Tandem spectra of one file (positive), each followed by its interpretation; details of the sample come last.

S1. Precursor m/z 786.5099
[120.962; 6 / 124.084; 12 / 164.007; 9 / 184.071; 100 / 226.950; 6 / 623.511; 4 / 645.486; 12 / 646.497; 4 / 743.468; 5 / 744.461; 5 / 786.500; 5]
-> Tentative composition C43H74NNaO8P+. Class: Glycerophospholipids. This scan alone may not settle the call. (p = 0.86). tR 9.9 min.
Assigned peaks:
- m/z 786.500 C43H74NNaO8P+ precursor
- m/z 744.461 C40H68NNaO8P+ loss of C3H6
- m/z 743.468 C41H69NaO8P+ loss of C2H5N
- m/z 164.007 C2H8NNaO4P+

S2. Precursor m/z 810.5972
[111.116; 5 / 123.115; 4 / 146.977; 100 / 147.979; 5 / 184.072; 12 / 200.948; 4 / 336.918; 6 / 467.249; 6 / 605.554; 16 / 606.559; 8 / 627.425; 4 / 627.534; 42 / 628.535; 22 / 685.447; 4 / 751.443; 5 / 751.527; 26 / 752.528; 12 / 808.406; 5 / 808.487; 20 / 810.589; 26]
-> Composition C44H86NNaO8P+; not identified further. Class: Glycerophospholipids. (p = 0.94). tR 10.1 min.
Assigned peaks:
- m/z 810.589 C44H86NNaO8P+ precursor
- m/z 751.527 C41H77NaO8P+ loss of C3H9N
- m/z 605.554 C39H73O4+
- m/z 467.249 C23H41NaO6P+
- m/z 111.116 C8H15+

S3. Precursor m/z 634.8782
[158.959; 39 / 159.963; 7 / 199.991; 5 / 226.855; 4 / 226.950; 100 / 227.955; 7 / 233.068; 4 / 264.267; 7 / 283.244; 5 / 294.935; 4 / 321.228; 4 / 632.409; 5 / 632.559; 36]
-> Reads as inorganic or metal-containing ion. This scan alone may not settle the call. (p = 0.78). tR 10.1 min.

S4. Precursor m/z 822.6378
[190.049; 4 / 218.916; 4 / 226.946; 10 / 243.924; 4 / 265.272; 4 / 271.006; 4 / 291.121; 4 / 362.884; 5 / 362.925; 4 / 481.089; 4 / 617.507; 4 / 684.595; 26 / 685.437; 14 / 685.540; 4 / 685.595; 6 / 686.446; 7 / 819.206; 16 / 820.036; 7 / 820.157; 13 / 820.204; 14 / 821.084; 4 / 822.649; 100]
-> Tentative composition C46H89NNaO9+. This scan alone may not settle the call. tR 10.1 min.

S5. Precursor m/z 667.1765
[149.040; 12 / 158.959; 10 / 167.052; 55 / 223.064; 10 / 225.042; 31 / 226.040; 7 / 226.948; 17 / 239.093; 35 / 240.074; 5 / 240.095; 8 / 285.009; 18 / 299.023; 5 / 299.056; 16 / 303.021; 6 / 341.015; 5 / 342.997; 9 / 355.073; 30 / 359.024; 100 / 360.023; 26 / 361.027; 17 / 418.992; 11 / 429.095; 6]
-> Reads as siloxane background ion. (p = 0.95). tR 10.2 min.

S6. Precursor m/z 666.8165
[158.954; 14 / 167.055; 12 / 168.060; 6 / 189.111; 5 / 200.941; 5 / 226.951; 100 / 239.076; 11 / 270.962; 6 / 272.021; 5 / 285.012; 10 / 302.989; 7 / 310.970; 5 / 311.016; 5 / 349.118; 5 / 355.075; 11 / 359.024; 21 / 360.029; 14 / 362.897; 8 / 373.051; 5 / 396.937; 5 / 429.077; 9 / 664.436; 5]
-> Reads as inorganic or metal-containing ion. This scan alone may not settle the call. (p = 0.78). tR 10.3 min.

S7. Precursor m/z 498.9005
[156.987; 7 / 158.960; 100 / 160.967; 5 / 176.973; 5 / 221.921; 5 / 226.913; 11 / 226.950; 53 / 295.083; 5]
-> Reads as inorganic or metal-containing ion. (p = 0.80). tR 10.3 min.

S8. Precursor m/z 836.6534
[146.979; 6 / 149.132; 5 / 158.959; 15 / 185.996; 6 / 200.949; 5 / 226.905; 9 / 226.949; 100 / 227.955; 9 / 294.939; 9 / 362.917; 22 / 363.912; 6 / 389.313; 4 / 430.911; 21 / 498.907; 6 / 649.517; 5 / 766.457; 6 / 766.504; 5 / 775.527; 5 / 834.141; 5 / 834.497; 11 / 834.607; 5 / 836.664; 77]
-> Tentative composition C49H91NO7P+. This scan alone may not settle the call. Much of the strong signal is not assigned to this ion. tR 10.5 min.

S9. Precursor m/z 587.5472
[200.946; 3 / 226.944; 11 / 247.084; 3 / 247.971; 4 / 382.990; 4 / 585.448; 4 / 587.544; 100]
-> Reads as inorganic or metal-containing ion. This scan alone may not settle the call. (p = 0.78). tR 10.6 min.

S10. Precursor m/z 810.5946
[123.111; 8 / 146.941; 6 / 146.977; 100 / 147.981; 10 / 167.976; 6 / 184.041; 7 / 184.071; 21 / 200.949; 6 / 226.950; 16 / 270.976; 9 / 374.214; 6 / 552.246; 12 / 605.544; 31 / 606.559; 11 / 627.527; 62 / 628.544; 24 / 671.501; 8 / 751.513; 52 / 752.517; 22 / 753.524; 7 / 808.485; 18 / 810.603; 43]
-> Tentative composition C46H85NO8P+. tR 10.6 min.

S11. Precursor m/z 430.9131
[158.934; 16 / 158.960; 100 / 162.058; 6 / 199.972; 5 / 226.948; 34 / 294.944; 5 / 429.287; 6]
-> Reads as inorganic or metal-containing ion. (p = 0.80). tR 10.7 min.

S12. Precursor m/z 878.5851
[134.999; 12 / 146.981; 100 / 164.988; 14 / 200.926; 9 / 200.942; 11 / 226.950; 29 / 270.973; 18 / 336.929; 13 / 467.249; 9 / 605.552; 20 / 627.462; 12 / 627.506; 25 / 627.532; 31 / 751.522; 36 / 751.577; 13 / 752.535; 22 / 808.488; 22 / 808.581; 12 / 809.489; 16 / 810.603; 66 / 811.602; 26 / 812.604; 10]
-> Tentative composition C47H86NNaO10P+. Another ion of the same compound would help confirm this. (p = 0.83). tR 10.8 min.
Assigned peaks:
- m/z 200.942 C2H2O9P+
- m/z 146.981 C2H5NaO4P+

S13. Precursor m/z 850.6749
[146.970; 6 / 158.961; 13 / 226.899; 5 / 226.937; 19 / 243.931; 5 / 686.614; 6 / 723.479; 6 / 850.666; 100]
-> Tentative composition C48H93NNaO9+. Another ion of the same compound would help confirm this. tR 10.8 min.

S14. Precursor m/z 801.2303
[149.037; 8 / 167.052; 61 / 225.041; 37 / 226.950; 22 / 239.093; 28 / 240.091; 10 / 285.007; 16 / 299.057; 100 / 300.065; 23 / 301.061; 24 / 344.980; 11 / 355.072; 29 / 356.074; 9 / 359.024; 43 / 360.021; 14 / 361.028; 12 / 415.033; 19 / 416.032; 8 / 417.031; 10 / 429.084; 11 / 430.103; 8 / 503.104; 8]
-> Reads as siloxane background ion. (p = 0.95). tR 11.0 min.

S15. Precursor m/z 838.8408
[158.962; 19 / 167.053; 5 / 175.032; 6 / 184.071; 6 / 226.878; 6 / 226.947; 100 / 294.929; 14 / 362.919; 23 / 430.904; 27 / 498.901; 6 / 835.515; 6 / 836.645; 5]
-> Likely salt cluster ion: C12H8O20F6Na11+. This scan alone may not settle the call. (p = 0.88). tR 11.0 min.

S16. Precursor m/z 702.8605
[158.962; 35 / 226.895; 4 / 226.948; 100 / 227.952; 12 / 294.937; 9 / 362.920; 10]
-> Likely salt cluster ion: C7H14O21P2Na9+. This scan alone may not settle the call. (p = 0.80). tR 11.1 min.

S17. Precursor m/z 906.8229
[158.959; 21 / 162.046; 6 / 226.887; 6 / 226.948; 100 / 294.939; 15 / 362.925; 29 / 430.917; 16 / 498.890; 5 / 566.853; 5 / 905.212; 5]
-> Likely salt cluster ion: C13H9O22F6Na12+. This scan alone may not settle the call. (p = 0.79). tR 11.2 min.

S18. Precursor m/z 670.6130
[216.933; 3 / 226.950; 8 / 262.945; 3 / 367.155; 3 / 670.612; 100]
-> Reads as inorganic or metal-containing ion. This scan alone may not settle the call. (p = 0.78). tR 11.4 min.

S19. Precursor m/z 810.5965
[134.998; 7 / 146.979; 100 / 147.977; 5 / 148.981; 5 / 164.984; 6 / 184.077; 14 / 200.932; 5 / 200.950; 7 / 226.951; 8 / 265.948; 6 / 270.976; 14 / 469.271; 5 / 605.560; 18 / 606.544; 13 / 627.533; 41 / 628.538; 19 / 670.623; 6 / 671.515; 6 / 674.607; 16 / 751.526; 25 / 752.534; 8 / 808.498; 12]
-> Tentative composition C44H86NNaO8P+. (p = 0.67). tR 11.6 min.
Assigned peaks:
- m/z 751.526 C41H77NaO8P+ loss of C3H9N
- m/z 670.623 C41H85NO3P+ loss of C3HNaO5
- m/z 469.271 C23H43NaO6P+
- m/z 184.077 C12H10NO+
- m/z 147.977 CH4NNaO4P+

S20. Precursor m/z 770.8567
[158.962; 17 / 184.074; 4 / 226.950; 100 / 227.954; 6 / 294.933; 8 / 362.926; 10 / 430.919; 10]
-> Likely salt cluster ion: C11H7O18F6Na10+. (p = 0.90). tR 11.7 min.

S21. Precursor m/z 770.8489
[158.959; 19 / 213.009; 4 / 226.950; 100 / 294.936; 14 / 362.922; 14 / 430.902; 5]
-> Likely salt cluster ion: C11H7O18F6Na10+. (p = 0.90). tR 11.7 min.

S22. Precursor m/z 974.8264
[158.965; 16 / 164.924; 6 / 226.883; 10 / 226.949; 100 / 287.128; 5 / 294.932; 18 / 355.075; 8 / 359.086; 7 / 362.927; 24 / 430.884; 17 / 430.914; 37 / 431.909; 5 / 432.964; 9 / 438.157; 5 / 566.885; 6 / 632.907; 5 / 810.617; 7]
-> Likely salt cluster ion: C14H14O28Na15+. (p = 0.67). tR 11.8 min.

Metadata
Source given for the study: animalia
MS platform: maXis
Preparation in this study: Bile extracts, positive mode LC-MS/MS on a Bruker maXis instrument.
Method: positive mode LC-MS/MS, maXis
Material: bile
Title: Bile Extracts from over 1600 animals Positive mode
Keywords: Bile Acids, Animals, Bile Salts
Repository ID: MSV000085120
